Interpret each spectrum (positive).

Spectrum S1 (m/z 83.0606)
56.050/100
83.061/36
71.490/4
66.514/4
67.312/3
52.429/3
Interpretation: Best ion formula, uncertain: C4H7N2+. May be an in-source fragment. Confidence 0.88. Eluted at 800 s.

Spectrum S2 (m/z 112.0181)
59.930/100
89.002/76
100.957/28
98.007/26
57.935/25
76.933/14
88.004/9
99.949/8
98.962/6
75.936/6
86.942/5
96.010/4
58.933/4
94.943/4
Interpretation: Reads as inorganic or metal-containing ion. Confidence 0.80. Eluted at 860 s.

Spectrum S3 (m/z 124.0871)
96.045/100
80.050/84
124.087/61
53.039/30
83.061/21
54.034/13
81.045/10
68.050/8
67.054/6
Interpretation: C6H10N3+; most likely C6H9N3 as [M+H]+. No structure assigned. Confidence 0.98. Eluted at 861 s.
Possible structures for C6H9N3 [M+H]+ (probability): 0.12 benzene-1,3,5-triamine, Nc1cc(N)cc(N)c1; 0.05 2,5-dimethylpyrimidin-4-amine, Cc1ncc(C)c(N)n1; 0.04 2-amino-4,6-dimethylpyrimidine, Cc1cc(C)nc(N)n1; 0.79 none of these

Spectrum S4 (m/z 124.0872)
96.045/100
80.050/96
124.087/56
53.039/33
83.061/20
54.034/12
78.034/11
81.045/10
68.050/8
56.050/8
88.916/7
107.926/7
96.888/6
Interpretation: C6H10N3+; most likely C6H9N3 as [M+H]+. No structure assigned. Confidence 0.98. Eluted at 793 s.
Possible structures for C6H9N3 [M+H]+ (probability): 0.12 benzene-1,3,5-triamine, Nc1cc(N)cc(N)c1; 0.05 2,5-dimethylpyrimidin-4-amine, Cc1ncc(C)c(N)n1; 0.04 2-amino-4,6-dimethylpyrimidine, Cc1cc(C)nc(N)n1; 0.79 none of these

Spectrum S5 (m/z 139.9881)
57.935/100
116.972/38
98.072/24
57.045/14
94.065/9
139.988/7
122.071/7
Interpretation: Reads as inorganic or metal-containing ion. Confidence 0.80. Eluted at 825 s.

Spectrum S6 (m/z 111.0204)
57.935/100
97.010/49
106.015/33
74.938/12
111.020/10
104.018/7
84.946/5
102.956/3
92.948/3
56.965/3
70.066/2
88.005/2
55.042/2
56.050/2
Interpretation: Reads as inorganic or metal-containing ion. A better scan would help confirm this. Confidence 0.78. Eluted at 816 s.

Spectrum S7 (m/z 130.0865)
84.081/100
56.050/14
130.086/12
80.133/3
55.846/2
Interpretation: C6H12NO2+; most likely C6H11NO2 as [M+H]+. No structure assigned. Class: Carboxylic acids and derivatives. Confidence 0.99. Eluted at 813 s.
Possible structures for C6H11NO2 [M+H]+ (probability): 0.34 Pipecolic acid, O=C(O)C1CCCCN1; 0.66 none of these

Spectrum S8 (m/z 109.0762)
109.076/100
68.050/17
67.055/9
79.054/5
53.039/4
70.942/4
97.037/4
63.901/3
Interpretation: Composition C6H9N2+; not identified further. A better scan would help confirm this. Confidence 0.98. Eluted at 819 s.

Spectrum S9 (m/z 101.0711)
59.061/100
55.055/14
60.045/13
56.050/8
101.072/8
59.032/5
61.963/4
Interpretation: C4H9N2O+; most likely C4H8N2O as [M+H]+. No structure assigned. Class: Carboxylic acids and derivatives. Confidence 0.80. Eluted at 811 s.
Possible structures for C4H8N2O [M+H]+ (probability): 0.20 N-(1-aminoethylidene)acetamide, CC(=O)N=C(C)N; 0.05 N-(methyliminomethyl)acetamide, CN=CNC(C)=O; 0.75 none of these

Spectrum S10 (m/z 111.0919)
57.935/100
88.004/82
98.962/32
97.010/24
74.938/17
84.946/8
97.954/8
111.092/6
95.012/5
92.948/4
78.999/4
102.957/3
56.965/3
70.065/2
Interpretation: Best ion formula, uncertain: C6H11N2+. A better scan would help confirm this. Much of the strong signal is not assigned to this ion. Eluted at 819 s.

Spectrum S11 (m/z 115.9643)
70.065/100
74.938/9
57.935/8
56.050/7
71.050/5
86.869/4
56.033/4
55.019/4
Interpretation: No confident match or formula. Eluted at 826 s.

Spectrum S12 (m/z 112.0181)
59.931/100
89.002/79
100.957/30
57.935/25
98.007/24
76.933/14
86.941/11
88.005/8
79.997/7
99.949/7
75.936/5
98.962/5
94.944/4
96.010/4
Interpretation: Reads as inorganic or metal-containing ion. Confidence 0.80. Eluted at 837 s.

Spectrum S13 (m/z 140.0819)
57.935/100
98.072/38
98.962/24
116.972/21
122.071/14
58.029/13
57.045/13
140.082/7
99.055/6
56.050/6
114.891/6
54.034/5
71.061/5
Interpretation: C6H10N3O+; most likely C6H9N3O as [M+H]+. No structure assigned. Much of the strong signal is not assigned to this ion. Eluted at 818 s.

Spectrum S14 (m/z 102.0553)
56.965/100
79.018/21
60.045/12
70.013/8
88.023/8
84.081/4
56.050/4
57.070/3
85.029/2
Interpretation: Best ion formula, uncertain: C4H8NO2+. Much of the strong signal is not assigned to this ion. Eluted at 776 s.

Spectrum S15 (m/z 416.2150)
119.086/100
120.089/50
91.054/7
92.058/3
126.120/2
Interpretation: Small ions: 119.086 C9H11+, 91.054 C7H7+. Eluted at 776 s.

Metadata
Acquired on: Orbitrap Fusion Lumos
Preparation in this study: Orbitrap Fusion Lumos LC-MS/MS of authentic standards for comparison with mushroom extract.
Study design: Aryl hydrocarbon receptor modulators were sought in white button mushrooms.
Run type: standard
Material: 6-methylisoquinoline
Data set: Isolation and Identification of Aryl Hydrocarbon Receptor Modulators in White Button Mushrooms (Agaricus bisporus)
